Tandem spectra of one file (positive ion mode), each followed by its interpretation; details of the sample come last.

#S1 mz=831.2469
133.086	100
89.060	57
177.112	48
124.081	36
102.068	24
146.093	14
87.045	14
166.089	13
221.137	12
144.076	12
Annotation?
Low-mass fragments fit 89.060 C4H9O2+, 87.045 C4H7O2+. Often a marker: 89.060 (polyethylene glycol unit); isomers are possible. No formula scored well. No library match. Retention 327 s.

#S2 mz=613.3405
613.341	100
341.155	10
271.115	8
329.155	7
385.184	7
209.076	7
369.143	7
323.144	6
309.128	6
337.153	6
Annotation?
Composition C26H54NaO14+; not identified further. Another ion of the same compound would help confirm this. Retention 236 s.

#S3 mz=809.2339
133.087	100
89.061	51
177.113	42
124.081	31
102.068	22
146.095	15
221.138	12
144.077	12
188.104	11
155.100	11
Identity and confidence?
Low-mass fragments fit 89.061 C4H9O2+. Often a marker: 89.061 (polyethylene glycol unit); isomers are possible. No formula scored well. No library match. Retention 325 s.

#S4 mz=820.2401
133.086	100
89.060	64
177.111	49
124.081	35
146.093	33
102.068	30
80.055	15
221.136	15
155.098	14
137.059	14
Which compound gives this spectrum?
Low-mass fragments fit 89.060 C4H9O2+. Often a marker: 89.060 (polyethylene glycol unit); isomers are possible. No formula scored well. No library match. Retention 327 s.

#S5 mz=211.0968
105.034	100	C7H5O+
149.061	25	C9H9O2+ (C2H6O2 lost)
77.040	11	C6H5+
106.037	6
139.009	6
176.982	6
158.972	6
109.099	4
What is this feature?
Tentatively 2-(2-Hydroxyethoxy)ethyl benzoate, O=C(OCCOCCO)c1ccccc1 (C11H14O4, [M+H]+). Class: Benzene and substituted derivatives. A better scan would help confirm this. Retention 252 s.
Candidates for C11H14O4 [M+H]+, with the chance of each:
2-(2-Hydroxyethoxy)ethyl benzoate, O=C(OCCOCCO)c1ccccc1: 0.70
not listed: 0.30

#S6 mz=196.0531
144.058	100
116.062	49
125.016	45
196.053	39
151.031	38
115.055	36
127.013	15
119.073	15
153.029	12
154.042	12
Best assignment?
Probably not a sample metabolite as such: calcium adduct ion, CaC7H12N2O2+. Retention 245 s.

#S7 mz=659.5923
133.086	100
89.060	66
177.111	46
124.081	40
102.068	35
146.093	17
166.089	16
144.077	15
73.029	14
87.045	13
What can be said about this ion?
Low-mass fragments fit 89.060 C4H9O2+, 87.045 C4H7O2+, 73.029 C3H5O2+. Often a marker: 89.060 (polyethylene glycol unit); isomers are possible. No formula scored well. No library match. Retention 327 s.

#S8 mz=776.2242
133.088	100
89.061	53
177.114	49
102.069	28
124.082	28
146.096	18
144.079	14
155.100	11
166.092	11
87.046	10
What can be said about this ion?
Low-mass fragments fit 89.061 C4H9O2+, 87.046 C4H7O2+. Often a marker: 89.061 (polyethylene glycol unit); isomers are possible. No formula scored well. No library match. Retention 324 s.

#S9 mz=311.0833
156.078	100
108.046	39	C6H6NO+
156.013	36	C6H6NO2S+ (piece *S(=O)(=O)c1ccc(N)cc1)
92.051	17	C6H6N+ (piece *c1ccc(N)cc1)
311.083	15	C12H15N4O4S+ (precursor)
245.105	11	C12H13N4O2+ (H2O2S lost)
154.063	11
218.025	10	C6H8N3O4S+ (piece *S(=O)(=O)Nc1cc(OC)nc(OC)n1)
173.060	9
157.081	7
Identity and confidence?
[M+H]+ of C12H14N4O4S, probably Sulfadimethoxine, COc1cc(NS(=O)(=O)c2ccc(N)cc2)nc(OC)n1. Class: Benzene and substituted derivatives. Retention 260 s.
Candidates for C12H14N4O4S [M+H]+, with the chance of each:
Sulfadimethoxine, COc1cc(NS(=O)(=O)c2ccc(N)cc2)nc(OC)n1: 0.79
sulphamoprine, COc1cc(OC)nc(NS(=O)(=O)c2ccc(N)cc2)n1: 0.09
Sulfadoxine, COc1ncnc(NS(=O)(=O)c2ccc(N)cc2)c1OC: 0.05
not listed: 0.07

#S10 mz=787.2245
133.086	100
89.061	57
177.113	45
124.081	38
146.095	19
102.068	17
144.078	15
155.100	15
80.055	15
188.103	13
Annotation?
Low-mass fragments fit 89.061 C4H9O2+. Often a marker: 89.061 (polyethylene glycol unit); isomers are possible. No formula scored well. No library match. Retention 325 s.

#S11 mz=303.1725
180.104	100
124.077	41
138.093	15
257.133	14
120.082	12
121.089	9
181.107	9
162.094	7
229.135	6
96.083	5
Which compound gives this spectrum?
Neutral losses: C2H6O to 257.133. Low-mass fragments fit 138.093 C8H12NO+. No formula scored well. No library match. Retention 263 s.

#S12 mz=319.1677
148.077	100	C9H10NO+
166.088	68	C9H12NO2+
194.083	50	C10H12NO3+
134.061	21	C8H8NO+
176.073	20
149.081	15
106.066	9	C7H8N+
135.068	8
124.078	7
167.092	6
What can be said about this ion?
Likely formula C17H22N2O4 ([M+H]+, ion C17H23N2O4+). Retention 258 s.

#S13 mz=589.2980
464.216	100	C26H30N3O5+
465.221	80	C30H29N2O3+
466.227	32
589.299	24
348.205	22	C22H26N3O+
421.234	20
406.209	17
346.189	14	C22H24N3O+
392.196	13	C23H26N3O3+
343.162	9
What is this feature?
Likely formula C33H40N4O6 ([M+H]+, ion C33H41N4O6+). Class: Tetrapyrroles and derivatives. Retention 307 s.
Candidates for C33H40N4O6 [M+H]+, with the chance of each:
CC=C1C(=CC2=NC(=Cc3[nH]c(CC4NC(=O)C(CC)=C4C)c(C)c3CCC(=O)O)C(CCC(=O)O)=C2C)NC(=O)C1C (in silico): 0.13
not listed: 0.87

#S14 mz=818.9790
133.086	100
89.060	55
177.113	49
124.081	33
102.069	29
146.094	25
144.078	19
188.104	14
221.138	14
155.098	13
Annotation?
Low-mass fragments fit 89.060 C4H9O2+. Often a marker: 89.060 (polyethylene glycol unit); isomers are possible. No formula scored well. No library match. Retention 326 s.

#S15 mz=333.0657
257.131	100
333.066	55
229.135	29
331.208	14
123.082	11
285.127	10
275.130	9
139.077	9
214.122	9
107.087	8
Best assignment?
Composition C12H14N4NaO4S+; not identified further. Another ion of the same compound would help confirm this. Much of the strong signal is not assigned to this ion. Retention 260 s.

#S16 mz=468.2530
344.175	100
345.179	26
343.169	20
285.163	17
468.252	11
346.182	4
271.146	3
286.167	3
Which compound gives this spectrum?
Candidate ion formulas, none certain: C24H39NO6P+ (100% of fragment height); C23H38N3O5S+ (100% of fragment height). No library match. Retention 261 s.

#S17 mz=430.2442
216.123	100	C10H18NO4+
159.066	49	C7H11O4+ (piece *CCOC(=O)CCC(=O)OC)
115.040	15	C5H7O3+ (piece *C(=O)CCC(=O)OC)
217.125	14
123.117	12	C9H15+
209.079	12
430.246	12	C21H36NO8+ (precursor)
176.091	8	C7H14NO4+
242.139	8	C12H20NO4+
123.043	7
Which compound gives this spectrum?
[M+H]+ of C21H35NO8, probably COC(=O)CCC(=O)OCCN1C(C)(C)CC(OC(=O)CCC(=O)OC)CC1(C)C. Class: Carboxylic acids and derivatives. Retention 236 s.
Candidates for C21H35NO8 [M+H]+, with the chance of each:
COC(=O)CCC(=O)OCCN1C(C)(C)CC(OC(=O)CCC(=O)OC)CC1(C)C: 0.76
not listed: 0.24

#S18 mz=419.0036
419.002	100	C12H19Cl3NaO8+ (precursor)
221.018	93	C6H11ClNaO5+
238.984	84	C6H10Cl2NaO4+
240.981	39
182.995	33
201.008	23
223.016	16	C11H8ClO3+
85.028	14	C4H5O2+
236.985	14
145.007	13	C6H6ClO2+
Best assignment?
[M+Na]+ of C12H19Cl3O8; probably Sucralose, OCC1OC(OC2(CCl)OC(CCl)C(O)C2O)C(O)C(O)C1Cl or a near isomer. Class: Organooxygen compounds. Retention 180 s.
Candidates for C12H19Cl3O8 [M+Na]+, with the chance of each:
Sucralose, OCC1OC(OC2(CCl)OC(CCl)C(O)C2O)C(O)C(O)C1Cl: 0.30
OC1C(CCl)OC(OC2(CCl)OC(CCl)C(O)C2O)C(O)C1O: 0.18
OCC1OC(CCl)(OC2OC(CCl)C(Cl)C(O)C2O)C(O)C1O: 0.12
OCC1(OC2OC(CCl)C(Cl)C(O)C2O)OC(CCl)C(O)C1O: 0.11
CC1(OC2OC(CO)C(Cl)C(O)C2O)OC(C(Cl)Cl)C(O)C1O: 0.08
not listed: 0.21

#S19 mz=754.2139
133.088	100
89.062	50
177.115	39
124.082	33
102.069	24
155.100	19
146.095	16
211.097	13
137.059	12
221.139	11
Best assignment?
No formula scored well. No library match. Retention 324 s.

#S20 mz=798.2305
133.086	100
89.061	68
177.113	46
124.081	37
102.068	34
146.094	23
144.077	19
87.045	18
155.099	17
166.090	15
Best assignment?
Low-mass fragments fit 89.061 C4H9O2+, 87.045 C4H7O2+. Often a marker: 89.061 (polyethylene glycol unit); isomers are possible. No formula scored well. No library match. Retention 325 s.

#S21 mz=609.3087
609.310	100	C26H50NaO14+ (precursor)
309.132	3
277.141	2
339.142	2
359.160	2
123.041	2
357.151	2	C15H26NaO8+
211.063	2
267.120	2
181.089	2
Which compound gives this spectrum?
Likely formula C26H50O14 ([M+Na]+, ion C26H50NaO14+). Another ion of the same compound would help confirm this. Retention 228 s.

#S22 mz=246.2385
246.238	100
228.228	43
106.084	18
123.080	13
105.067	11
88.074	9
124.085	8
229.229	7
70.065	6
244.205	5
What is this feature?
Neutral losses: H2O to 228.228. No formula scored well. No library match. Retention 304 s.

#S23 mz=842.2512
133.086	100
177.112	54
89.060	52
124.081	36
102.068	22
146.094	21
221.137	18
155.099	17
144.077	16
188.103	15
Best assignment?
Low-mass fragments fit 89.060 C4H9O2+. Often a marker: 89.060 (polyethylene glycol unit); isomers are possible. No formula scored well. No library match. Retention 327 s.

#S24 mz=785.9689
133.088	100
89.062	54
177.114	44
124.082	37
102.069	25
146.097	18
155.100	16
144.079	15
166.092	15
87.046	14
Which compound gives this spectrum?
Low-mass fragments fit 146.097 C10H12N+, 87.046 C4H7O2+. No formula scored well. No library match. Retention 324 s.

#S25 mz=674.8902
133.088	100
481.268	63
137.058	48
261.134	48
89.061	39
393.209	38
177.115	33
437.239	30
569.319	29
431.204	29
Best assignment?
Low-mass fragments fit 89.061 C4H9O2+. Often a marker: 89.061 (polyethylene glycol unit); isomers are possible. No formula scored well. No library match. Retention 267 s.

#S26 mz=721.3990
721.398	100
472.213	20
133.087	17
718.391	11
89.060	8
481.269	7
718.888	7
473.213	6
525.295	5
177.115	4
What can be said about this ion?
Low-mass fragments fit 89.060 C4H9O2+. Often a marker: 89.060 (polyethylene glycol unit); isomers are possible. No formula scored well. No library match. Retention 271 s.

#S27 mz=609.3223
180.100	100
303.167	45
133.085	13
304.168	10
181.103	9
484.237	9
124.075	9	C7H10NO+
89.059	8
177.110	7
182.081	5	C9H12NO3+
What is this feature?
Likely formula C33H44N4O7 ([M+H]+, ion C33H45N4O7+). Class: Tetrapyrroles and derivatives. A better scan would help confirm this. Retention 299 s.
Candidates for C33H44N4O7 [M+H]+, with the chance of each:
CCC1=C(C)C(Cc2[nH]c(Cc3[nH]c(CC4NC(=O)C(C)=C4CCO)c(C)c3CCC(=O)O)c(CCC(=O)O)c2C)NC1=O: 0.25
CC=C1C(=O)NC(Cc2[nH]c(Cc3[nH]c(=CC4NC(=O)C(C)C4CC)c(=CO)c3CCC(=O)O)c(CCC(=O)O)c2C)C1C: 0.03
CCC1C(=O)NC(Cc2[nH]c(Cc3[nH]c(C=C4NC(=O)C(C)C4CC)c(C)c3CCC(=O)O)c(CCC(=O)O)c2C)C1=CO: 0.03
not listed: 0.69

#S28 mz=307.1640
164.071	100	C9H10NO2+
136.077	60	C8H10NO+
138.092	48	C8H12NO+
305.160	12
124.076	8	C7H10NO+
165.074	7
152.071	6	C8H10NO2+
182.081	6	C9H12NO3+
139.009	5
123.077	4
Best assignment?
Composition C16H23N2O4+; not identified further. A better scan would help confirm this. Retention 236 s.

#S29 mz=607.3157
343.167	100
344.171	20
607.315	17	C33H43N4O7+ (precursor)
464.222	11
465.223	5
483.244	5
467.239	5	C28H35O6+
180.102	5	C10H14NO2+
345.175	4
589.309	4
What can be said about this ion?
Likely formula C33H42N4O7 ([M+H]+, ion C33H43N4O7+). Class: Tetrapyrroles and derivatives. Retention 257 s.

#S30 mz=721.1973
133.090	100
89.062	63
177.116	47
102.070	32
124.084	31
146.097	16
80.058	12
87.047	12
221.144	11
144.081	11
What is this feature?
Low-mass fragments fit 146.097 C10H12N+, 144.081 C10H10N+. No formula scored well. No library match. Retention 321 s.

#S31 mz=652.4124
133.086	100	C6H13O3+
89.061	38	C4H9O2+
635.390	30	C28H59O15+ (NH3 lost)
177.107	20
271.114	15	C20H15O+
329.153	15	C23H21O2+
156.077	14
315.133	14
209.077	13
311.148	13	C16H23O6+
Best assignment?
Tentatively HO-PEG14-OH, OCCOCCOCCOCCOCCOCCOCCOCCOCCOCCOCCOCCOCCOCCO (C28H58O15, [M+NH4]+). Retention 239 s.
Candidates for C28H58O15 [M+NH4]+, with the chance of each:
HO-PEG14-OH, OCCOCCOCCOCCOCCOCCOCCOCCOCCOCCOCCOCCOCCOCCO: 0.70
not listed: 0.30

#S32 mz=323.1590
164.071	100	C9H10NO2+
136.076	43	C8H10NO+
124.076	30	C7H10NO+
182.081	13	C9H12NO3+
165.073	8
96.081	4
137.079	3
Identity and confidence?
Ion formula probably C16H23N2O5+. Retention 219 s.

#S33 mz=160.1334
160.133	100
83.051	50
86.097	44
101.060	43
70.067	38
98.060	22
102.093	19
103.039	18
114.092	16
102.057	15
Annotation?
Ion formula probably C8H18NO2+. Retention 14 s.

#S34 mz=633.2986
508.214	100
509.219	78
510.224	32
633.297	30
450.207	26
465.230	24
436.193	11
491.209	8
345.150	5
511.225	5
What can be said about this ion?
Candidate ion formulas, none certain: C39H41N2O6+ (100% of fragment height). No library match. Retention 273 s.

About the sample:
Organism or sample type: Homo sapiens
MS platform: maXis
Sample: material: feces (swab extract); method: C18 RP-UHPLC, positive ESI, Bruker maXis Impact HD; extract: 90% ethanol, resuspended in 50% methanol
Study: feeding study
